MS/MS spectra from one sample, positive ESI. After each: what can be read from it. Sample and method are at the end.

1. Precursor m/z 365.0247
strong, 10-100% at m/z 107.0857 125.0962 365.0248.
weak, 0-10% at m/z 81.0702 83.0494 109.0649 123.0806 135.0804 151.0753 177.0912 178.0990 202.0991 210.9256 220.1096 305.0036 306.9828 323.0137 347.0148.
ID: By mass alone: 125.0962 C8H13O+, 107.0857 C8H11+, 83.0494 C5H7O+. Ranked ion formulas (unconfirmed): C14H14BrN4O3+, score 0.30. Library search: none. Observed at 513 s.

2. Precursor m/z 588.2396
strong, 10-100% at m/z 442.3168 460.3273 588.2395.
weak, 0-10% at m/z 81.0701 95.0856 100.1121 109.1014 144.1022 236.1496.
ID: By mass alone: 144.1022 C7H14NO2+, 100.1121 C6H14N+, 95.0856 C7H11+. Formula: undetermined. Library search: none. Observed at 515 s.

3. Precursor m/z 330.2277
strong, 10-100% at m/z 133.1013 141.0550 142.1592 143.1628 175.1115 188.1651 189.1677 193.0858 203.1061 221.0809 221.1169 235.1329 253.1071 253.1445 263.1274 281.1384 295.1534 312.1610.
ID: Best ion formula, uncertain: C17H32NO5+. Observed at 515 s.
Fragment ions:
- 133.1013 = C10H13+ (C7H19NO5 lost)
- 141.0550 = C7H9O3+ (C10H23NO2 lost)
- 175.1115 = C12H15O+ (C5H17NO4 lost)
- 188.1651 = C10H22NO2+ (C7H10O3 lost)
- 235.1329 = C14H19O3+ (C3H13NO2 lost)
- 253.1445 = C14H21O4+ (C3H11NO lost)

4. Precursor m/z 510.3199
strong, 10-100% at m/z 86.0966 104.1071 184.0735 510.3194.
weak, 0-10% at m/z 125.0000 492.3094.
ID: Tentatively the lipid LPC 16:1;O (C24H48NO8P, [M+H]+). Observed at 516 s.
Fragment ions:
- 86.0966 = C5H12N+
- 104.1071 = C5H14NO+
- 125.0000 = C2H6O4P+
- 184.0735 = C5H15NO4P+
- 492.3094 = C24H47NO7P+ (H2O lost)
- 510.3194 = C24H49NO8P+ precursor

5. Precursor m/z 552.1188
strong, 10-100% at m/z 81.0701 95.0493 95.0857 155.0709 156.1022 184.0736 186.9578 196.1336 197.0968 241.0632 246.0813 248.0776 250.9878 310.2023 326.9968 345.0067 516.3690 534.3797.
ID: By mass alone: 156.1022 C8H14NO2+, 95.0857 C7H11+, 95.0493 C6H7O+, 81.0701 C6H9+. Formula: undetermined. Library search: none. Observed at 517 s.

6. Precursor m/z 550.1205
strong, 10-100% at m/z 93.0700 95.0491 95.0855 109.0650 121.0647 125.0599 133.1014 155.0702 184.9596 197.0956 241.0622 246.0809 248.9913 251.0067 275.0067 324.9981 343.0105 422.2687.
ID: By mass alone: 155.0702 C8H11O3+, 133.1014 C10H13+, 125.0599 C7H9O2+, 121.0647 C8H9O+, 109.0650 C7H9O+, 95.0855 C7H11+, 95.0491 C6H7O+, 93.0700 C7H9+. Formula: undetermined. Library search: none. Observed at 517 s.

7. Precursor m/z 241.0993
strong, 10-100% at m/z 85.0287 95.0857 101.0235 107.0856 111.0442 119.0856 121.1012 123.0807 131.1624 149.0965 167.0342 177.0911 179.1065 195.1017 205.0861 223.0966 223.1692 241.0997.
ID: By mass alone: 149.0965 C10H13O+, 123.0807 C8H11O+, 121.1012 C9H13+, 119.0856 C9H11+, 111.0442 C6H7O2+, 107.0856 C8H11+, 95.0857 C7H11+, 85.0287 C4H5O2+. Formula: undetermined. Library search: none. Observed at 518 s.

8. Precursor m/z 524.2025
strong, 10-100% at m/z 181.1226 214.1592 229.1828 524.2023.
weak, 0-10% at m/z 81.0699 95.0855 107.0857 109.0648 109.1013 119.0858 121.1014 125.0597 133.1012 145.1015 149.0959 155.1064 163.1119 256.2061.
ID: By mass alone: 163.1119 C11H15O+, 155.1064 C9H15O2+, 149.0959 C10H13O+, 145.1015 C11H13+, 133.1012 C10H13+, 125.0597 C7H9O2+, 121.1014 C9H13+, 119.0858 C9H11+, 109.1013 C8H13+, 109.0648 C7H9O+, 107.0857 C8H11+, 95.0855 C7H11+, 81.0699 C6H9+. Ranked ion formulas (unconfirmed): C27H30N3O8+, score 0.29. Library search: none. Observed at 519 s.

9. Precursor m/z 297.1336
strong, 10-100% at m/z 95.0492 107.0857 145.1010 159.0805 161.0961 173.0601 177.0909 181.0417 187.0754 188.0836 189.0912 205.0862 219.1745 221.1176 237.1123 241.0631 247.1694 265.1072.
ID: Losses from the precursor: CH4O to 265.1072, C2H4O2 to 237.1123. By mass alone: 145.1010 C11H13+, 107.0857 C8H11+, 95.0492 C6H7O+. Ranked ion formulas (unconfirmed): C15H21O6+, score 0.38. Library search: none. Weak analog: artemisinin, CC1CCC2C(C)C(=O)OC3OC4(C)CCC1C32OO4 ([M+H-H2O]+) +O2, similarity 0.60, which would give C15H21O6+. Observed at 521 s.

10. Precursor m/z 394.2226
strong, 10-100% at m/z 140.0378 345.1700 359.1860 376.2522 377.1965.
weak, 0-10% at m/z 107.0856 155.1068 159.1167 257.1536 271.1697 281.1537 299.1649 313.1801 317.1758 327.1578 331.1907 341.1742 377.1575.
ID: C21H32NO6+; most likely C21H28O6 as [M+NH4]+. No structure assigned. Some main peaks are unassigned, so the spectrum may be mixed. Observed at 521 s.

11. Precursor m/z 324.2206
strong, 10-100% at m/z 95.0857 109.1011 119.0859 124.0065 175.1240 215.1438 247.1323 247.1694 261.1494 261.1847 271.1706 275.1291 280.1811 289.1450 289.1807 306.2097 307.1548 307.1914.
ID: Composition C15H34NO4S+; not identified further. This scan alone may not settle the call. Observed at 524 s.

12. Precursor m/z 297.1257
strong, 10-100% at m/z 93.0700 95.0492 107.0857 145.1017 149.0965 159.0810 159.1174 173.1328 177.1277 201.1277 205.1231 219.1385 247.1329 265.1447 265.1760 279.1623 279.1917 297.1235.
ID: By mass alone: 173.1328 C13H17+, 159.1174 C12H15+, 149.0965 C10H13O+, 145.1017 C11H13+, 107.0857 C8H11+, 95.0492 C6H7O+, 93.0700 C7H9+. Formula: undetermined. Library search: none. Observed at 524 s.

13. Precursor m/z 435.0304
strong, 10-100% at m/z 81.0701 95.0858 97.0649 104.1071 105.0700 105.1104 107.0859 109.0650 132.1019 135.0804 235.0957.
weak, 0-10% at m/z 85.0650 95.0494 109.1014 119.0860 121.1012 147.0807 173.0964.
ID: By mass alone: 135.0804 C9H11O+, 132.1019 C6H14NO2+, 121.1012 C9H13+, 119.0860 C9H11+, 109.1014 C8H13+, 109.0650 C7H9O+, 107.0859 C8H11+, 105.0700 C8H9+, 104.1071 C5H14NO+, 97.0649 C6H9O+, 95.0858 C7H11+, 95.0494 C6H7O+, 85.0650 C5H9O+, 81.0701 C6H9+. Ranked ion formulas (unconfirmed): C17H16BrN4O5+, score 0.09. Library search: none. Observed at 525 s.

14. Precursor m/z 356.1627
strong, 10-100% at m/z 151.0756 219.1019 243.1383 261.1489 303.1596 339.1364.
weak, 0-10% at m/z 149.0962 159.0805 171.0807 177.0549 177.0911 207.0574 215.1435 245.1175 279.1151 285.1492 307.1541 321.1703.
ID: Best ion formula, uncertain: C18H27ClNO4+. Observed at 525 s.
Fragment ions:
- 149.0962 = C10H13O+
- 151.0756 = C9H11O2+
- 159.0805 = C11H11O+ (C7H16ClNO3 lost)
- 171.0807 = C12H11O+ (C6H16ClNO3 lost)
- 177.0549 = C10H9O3+ (C8H18ClNO lost)
- 177.0911 = C11H13O2+ (C7H14ClNO2 lost)
- 207.0574 = C12H12ClO+ (C6H15NO3 lost)
- 215.1435 = C15H19O+ (C3H8ClNO3 lost)
- 219.1019 = C13H15O3+ (C5H12ClNO lost)
- 243.1383 = C16H19O2+ (C2H8ClNO2 lost)
- 245.1175 = C15H17O3+ (C3H10ClNO lost)
- 261.1489 = C16H21O3+ (C2H6ClNO lost)
- 279.1151 = C16H20ClO2+ (C2H7NO2 lost)
- 339.1364 = C18H24ClO4+ (NH3 lost)

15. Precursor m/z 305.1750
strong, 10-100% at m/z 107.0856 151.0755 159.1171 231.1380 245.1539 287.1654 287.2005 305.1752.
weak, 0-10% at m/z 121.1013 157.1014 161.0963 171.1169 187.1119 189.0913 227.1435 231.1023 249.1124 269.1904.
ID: Composition C18H25O4+; not identified further. Observed at 527 s.
Fragment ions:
- 107.0856 = C8H11+ (C10H14O4 lost)
- 121.1013 = C9H13+ (C9H12O4 lost)
- 151.0755 = C9H11O2+ (C9H14O2 lost)
- 157.1014 = C12H13+ (C6H12O4 lost)
- 159.1171 = C12H15+ (C6H10O4 lost)
- 161.0963 = C11H13O+ (C7H12O3 lost)
- 171.1169 = C13H15+ (C5H10O4 lost)
- 187.1119 = C13H15O+ (C5H10O3 lost)
- 189.0913 = C12H13O2+ (C6H12O2 lost)
- 227.1435 = C16H19O+ (C2H6O3 lost)
- 231.1023 = C14H15O3+ (C4H10O lost)
- 231.1380 = C15H19O2+ (C3H6O2 lost)
- 245.1539 = C16H21O2+ (C2H4O2 lost)
- 249.1124 = C14H17O4+ (C4H8 lost)
- 287.1654 = C18H23O3+ (H2O lost)
- 305.1752 = C18H25O4+ precursor

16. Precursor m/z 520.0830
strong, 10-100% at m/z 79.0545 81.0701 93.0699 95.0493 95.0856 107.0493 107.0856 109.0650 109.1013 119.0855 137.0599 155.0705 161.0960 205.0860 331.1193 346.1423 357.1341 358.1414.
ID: By mass alone: 155.0705 C8H11O3+, 137.0599 C8H9O2+, 119.0855 C9H11+, 109.1013 C8H13+, 109.0650 C7H9O+, 107.0856 C8H11+, 107.0493 C7H7O+, 95.0856 C7H11+, 95.0493 C6H7O+, 93.0699 C7H9+, 81.0701 C6H9+, 79.0545 C6H7+. Formula: undetermined. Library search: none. Observed at 527 s.

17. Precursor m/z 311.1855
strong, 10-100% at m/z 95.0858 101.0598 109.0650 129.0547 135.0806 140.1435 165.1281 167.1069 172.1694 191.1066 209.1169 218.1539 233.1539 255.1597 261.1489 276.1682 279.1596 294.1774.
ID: Best ion formula, uncertain: C17H27O5+. This scan alone may not settle the call. Observed at 528 s.
Fragment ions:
- 95.0858 = C7H11+
- 101.0598 = C5H9O2+
- 109.0650 = C7H9O+
- 129.0547 = C6H9O3+ (C11H18O2 lost)
- 135.0806 = C9H11O+ (C8H16O4 lost)
- 165.1281 = C11H17O+ (C6H10O4 lost)
- 167.1069 = C10H15O2+ (C7H12O3 lost)
- 191.1066 = C12H15O2+ (C5H12O3 lost)
- 209.1169 = C12H17O3+ (C5H10O2 lost)
- 233.1539 = C15H21O2+ (C2H6O3 lost)
- 255.1597 = C14H23O4+ (C3H4O lost)
- 261.1489 = C16H21O3+ (CH6O2 lost)
- 279.1596 = C16H23O4+ (CH4O lost)

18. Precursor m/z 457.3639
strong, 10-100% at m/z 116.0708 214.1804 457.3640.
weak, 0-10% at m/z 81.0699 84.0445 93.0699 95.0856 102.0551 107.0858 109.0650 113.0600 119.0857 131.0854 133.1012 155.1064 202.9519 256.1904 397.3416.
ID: C25H49N2O5+; most likely C25H48N2O5 as [M+H]+. No structure assigned. Observed at 529 s.
Fragment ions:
- 116.0708 = C5H10NO2+
- 214.1804 = C12H24NO2+
- 397.3416 = C23H45N2O3+ (C2H4O2 lost)
- 457.3640 = C25H49N2O5+ precursor

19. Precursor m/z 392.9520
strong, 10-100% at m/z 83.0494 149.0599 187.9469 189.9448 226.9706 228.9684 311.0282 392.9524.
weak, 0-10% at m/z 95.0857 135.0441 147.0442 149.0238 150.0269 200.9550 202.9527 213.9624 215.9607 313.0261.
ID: By mass alone: 95.0857 C7H11+, 83.0494 C5H7O+. Formula: undetermined. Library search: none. Observed at 529 s.

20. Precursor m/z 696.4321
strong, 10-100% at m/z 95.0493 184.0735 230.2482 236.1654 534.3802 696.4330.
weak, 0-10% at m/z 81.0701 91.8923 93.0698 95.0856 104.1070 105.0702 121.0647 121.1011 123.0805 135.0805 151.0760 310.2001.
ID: Losses from the precursor: C6H10O5 to 534.3802. Ranked ion formulas (unconfirmed): C37H62NO11+, score 0.72. Assuming C37H62NO11+: fragments: 534.3802 C31H52NO6+, 236.1654 C14H22NO2+, 230.2482 C14H32NO+, 151.0760 C9H11O2+, 135.0805 C9H11O+, 123.0805 C8H11O+, 121.1011 C9H13+, 121.0647 C8H9O+, 105.0702 C8H9+, 95.0856 C7H11+, 95.0493 C6H7O+, 93.0698 C7H9+, 81.0701 C6H9+. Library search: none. Observed at 530 s.

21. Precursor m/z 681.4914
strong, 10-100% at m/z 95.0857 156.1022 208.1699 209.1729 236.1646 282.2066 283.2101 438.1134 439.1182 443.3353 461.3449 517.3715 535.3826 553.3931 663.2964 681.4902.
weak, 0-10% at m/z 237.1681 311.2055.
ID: By mass alone: 156.1022 C8H14NO2+, 95.0857 C7H11+. Formula: undetermined. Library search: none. Observed at 533 s.

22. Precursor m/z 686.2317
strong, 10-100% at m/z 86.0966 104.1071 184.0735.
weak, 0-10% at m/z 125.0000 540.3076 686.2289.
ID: By mass alone: 104.1071 C5H14NO+, 86.0966 C5H12N+. Formula: undetermined. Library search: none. Observed at 534 s.

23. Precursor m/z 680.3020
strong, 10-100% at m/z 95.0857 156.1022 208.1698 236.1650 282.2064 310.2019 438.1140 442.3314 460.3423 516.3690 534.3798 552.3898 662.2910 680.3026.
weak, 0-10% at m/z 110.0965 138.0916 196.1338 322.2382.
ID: Losses from the precursor: H2O to 662.2910. By mass alone: 156.1022 C8H14NO2+, 138.0916 C8H12NO+, 110.0965 C7H12N+, 95.0857 C7H11+. Formula: undetermined. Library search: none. Observed at 535 s.

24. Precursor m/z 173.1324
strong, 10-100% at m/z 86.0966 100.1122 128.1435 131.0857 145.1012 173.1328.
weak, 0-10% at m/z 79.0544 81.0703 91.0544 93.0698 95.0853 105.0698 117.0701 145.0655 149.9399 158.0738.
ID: Losses from the precursor: C2H4 to 145.1012, C3H6 to 131.0857. By mass alone: 145.1012 C11H13+, 131.0857 C10H11+, 117.0701 C9H9+, 105.0698 C8H9+, 91.0544 C7H7+. Formula: undetermined. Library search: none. Observed at 537 s.

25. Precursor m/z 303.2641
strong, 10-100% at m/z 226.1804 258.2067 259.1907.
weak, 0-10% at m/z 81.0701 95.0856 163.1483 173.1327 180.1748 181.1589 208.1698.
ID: Best ion formula, uncertain: C16H35N2O3+. Observed at 537 s.
Fragment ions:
- 163.1483 = C12H19+ (C4H16N2O3 lost)
- 208.1698 = C13H22NO+ (C3H13NO2 lost)
- 226.1804 = C13H24NO2+ (C3H11NO lost)
- 258.2067 = C14H28NO3+ (C2H7N lost)

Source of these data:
Source given for the study: Ocean Environmental Samples
Instrument: Q Exactive
Method: Q Exactive LC-MS
Dataset: 220420 PlumesBlooms EnvMetabOrbi
Accession: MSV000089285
